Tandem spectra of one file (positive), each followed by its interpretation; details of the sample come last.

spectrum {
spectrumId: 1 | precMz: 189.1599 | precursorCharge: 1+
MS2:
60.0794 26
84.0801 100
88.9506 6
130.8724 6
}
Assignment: Likely Nepsilon,nepsilon,nepsilon-trimethyllysine, C[N+](C)(C)CCCCC(N)C(=O)[O-] or a close isomer (C9H21N2O2, [M]+). Class: Carboxylic acids and derivatives. (p = 0.70). Elutes at 27 s.
Ranked candidates for C9H20N2O2 [M+H]+: 0.30 Nepsilon,nepsilon,nepsilon-trimethyllysine, C[N+](C)(C)CCCCC(N)C(=O)[O-]; 0.70 not listed
Fragment ions: 84.0801 C5H10N+

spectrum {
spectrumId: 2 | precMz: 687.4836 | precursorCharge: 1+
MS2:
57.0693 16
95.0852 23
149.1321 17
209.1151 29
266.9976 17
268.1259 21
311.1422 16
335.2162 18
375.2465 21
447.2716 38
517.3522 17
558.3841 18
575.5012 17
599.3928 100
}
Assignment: By mass alone: 149.1321 C11H17+, 95.0852 C7H11+, 57.0693 C4H9+. Elutes at 334 s.

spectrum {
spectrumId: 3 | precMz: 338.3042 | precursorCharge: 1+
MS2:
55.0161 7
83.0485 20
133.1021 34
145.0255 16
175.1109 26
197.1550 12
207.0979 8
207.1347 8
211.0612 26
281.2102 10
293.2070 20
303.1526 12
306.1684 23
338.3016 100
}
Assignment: Ion formula C19H41NNaO2+; adduct and structure open. This ion alone may not settle the call. Elutes at 107 s.

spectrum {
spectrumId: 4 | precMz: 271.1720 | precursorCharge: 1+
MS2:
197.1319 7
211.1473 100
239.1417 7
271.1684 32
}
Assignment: Tentative composition C18H23O2+. (p = 0.66). Elutes at 116 s.
Fragment ions: 197.1319 C15H17+ (loss of C3H6O2); 211.1473 C16H19+ (loss of C2H4O2); 239.1417 C17H19O+ (loss of CH4O); 271.1684 C18H23O2+ precursor

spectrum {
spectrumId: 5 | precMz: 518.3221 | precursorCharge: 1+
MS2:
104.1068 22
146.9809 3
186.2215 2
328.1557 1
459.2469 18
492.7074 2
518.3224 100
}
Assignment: Likely the lipid LPC 16:0 (C24H50NO7P, [M+Na]+). (p = 0.72). Elutes at 145 s.
Fragment ions: 104.1068 C5H14NO+; 146.9809 C2H5NaO4P+; 186.2215 C12H28N+; 459.2469 C21H41NaO7P+ (loss of C3H9N); 518.3224 C24H50NNaO7P+ precursor

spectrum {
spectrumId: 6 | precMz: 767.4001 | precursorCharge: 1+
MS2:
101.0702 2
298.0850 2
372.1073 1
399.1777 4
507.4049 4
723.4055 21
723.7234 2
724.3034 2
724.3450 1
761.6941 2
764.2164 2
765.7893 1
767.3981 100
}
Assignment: Precursor loses CO2 to 723.4055. By mass alone: 101.0702 C4H9N2O+. Elutes at 335 s.

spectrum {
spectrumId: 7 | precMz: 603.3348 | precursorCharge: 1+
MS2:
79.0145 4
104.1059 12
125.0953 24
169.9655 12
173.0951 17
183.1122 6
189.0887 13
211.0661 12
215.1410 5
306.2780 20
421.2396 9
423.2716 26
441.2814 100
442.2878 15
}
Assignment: C28H52NaO12+; most likely C28H52O12 as [M+Na]+. No structure assigned. A better scan would help confirm this. (p = 0.92). Elutes at 160 s.
Fragment ions: 79.0145 C3H4NaO+; 125.0953 C8H13O+; 173.0951 C12H13O+; 189.0887 C10H14NaO2+; 423.2716 C22H40NaO6+; 441.2814 C22H42NaO7+

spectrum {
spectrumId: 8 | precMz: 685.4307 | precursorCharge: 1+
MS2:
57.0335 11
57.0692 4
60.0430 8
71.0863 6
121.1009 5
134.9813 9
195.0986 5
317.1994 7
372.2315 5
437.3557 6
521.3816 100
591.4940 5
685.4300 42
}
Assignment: By mass alone: 121.1009 C9H13+, 71.0863 C5H11+, 57.0335 C3H5O+. Elutes at 301 s.

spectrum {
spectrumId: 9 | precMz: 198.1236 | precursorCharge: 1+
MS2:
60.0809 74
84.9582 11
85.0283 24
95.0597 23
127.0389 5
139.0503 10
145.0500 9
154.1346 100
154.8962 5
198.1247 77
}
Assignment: Likely Hercynine, C[N+](C)(C)C(Cc1cnc[nH]1)C(=O)[O-] (C9H15N3O2, [M+H]+). (p = 0.71). Elutes at 27 s.
Ranked candidates for C9H15N3O2 [M+H]+: 0.71 Hercynine, C[N+](C)(C)C(Cc1cnc[nH]1)C(=O)[O-]; 0.29 not listed
Fragment ions: 60.0809 C3H10N+ protonated trimethylamine; 85.0283 C4H5O2+; 95.0597 C5H7N2+; 139.0503 C6H7N2O2+ (loss of C3H9N); 154.1346 C8H16N3+ (loss of CO2); 198.1247 C9H16N3O2+ precursor

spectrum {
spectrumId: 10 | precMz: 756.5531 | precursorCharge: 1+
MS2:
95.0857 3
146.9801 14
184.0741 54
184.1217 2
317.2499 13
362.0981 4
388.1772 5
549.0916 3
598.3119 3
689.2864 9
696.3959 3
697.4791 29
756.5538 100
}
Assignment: C42H79NO8P+; most likely C42H78NO8P as [M+H]+. No structure assigned. (p = 0.79). Elutes at 306 s.
Fragment ions: 95.0857 C7H11+; 697.4791 C39H70O8P+ (loss of C3H9N); 756.5538 C42H79NO8P+ precursor

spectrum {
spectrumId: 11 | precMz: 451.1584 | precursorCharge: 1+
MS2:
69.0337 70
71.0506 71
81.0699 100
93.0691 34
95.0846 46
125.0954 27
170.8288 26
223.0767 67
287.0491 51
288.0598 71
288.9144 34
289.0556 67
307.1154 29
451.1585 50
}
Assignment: Tentative composition C22H27O10+. A better scan would help confirm this. Elutes at 90 s.

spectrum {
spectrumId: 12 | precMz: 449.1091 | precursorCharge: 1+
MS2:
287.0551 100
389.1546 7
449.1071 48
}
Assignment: Tentative composition C21H21O11+. (p = 0.59). Elutes at 90 s.
Fragment ions: 287.0551 C15H11O6+; 449.1071 C21H21O11+ precursor

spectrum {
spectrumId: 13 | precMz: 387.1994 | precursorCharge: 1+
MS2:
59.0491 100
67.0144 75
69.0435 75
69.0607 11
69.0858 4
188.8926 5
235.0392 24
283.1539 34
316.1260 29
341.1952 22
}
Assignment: Precursor loses CH2O2 to 341.1952. By mass alone: 69.0435 C3H5N2+, 59.0491 C3H7O+. Elutes at 123 s.

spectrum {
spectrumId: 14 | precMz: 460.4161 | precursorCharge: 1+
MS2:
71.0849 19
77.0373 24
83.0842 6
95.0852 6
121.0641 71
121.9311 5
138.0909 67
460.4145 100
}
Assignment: Likely N-Docosanoyltyramine, CCCCCCCCCCCCCCCCCCCCCC(=O)NCCc1ccc(O)cc1 or a close isomer (C30H53NO2, [M+H]+). Class: Phenols. (p = 0.74). Elutes at 398 s.
Ranked candidates for C30H53NO2 [M+H]+: 0.43 N-Docosanoyltyramine, CCCCCCCCCCCCCCCCCCCCCC(=O)NCCc1ccc(O)cc1; 0.57 not listed
Fragment ions: 71.0849 C5H11+; 77.0373 C6H5+; 83.0842 C6H11+; 95.0852 C7H11+; 121.0641 C8H9O+; 138.0909 C8H12NO+; 460.4145 C30H54NO2+ precursor

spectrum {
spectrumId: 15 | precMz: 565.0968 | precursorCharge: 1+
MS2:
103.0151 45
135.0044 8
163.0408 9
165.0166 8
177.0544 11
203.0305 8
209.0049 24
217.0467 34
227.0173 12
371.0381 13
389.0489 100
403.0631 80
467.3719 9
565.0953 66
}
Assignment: Tentative formulas, best first: C23H26NaO13S+ (score 0.20, explains 93%). Elutes at 102 s.

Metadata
Sample origin: Thapsia garganica
Preparation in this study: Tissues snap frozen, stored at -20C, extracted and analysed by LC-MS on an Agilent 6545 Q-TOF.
Title: Thapsia Chemical Defense
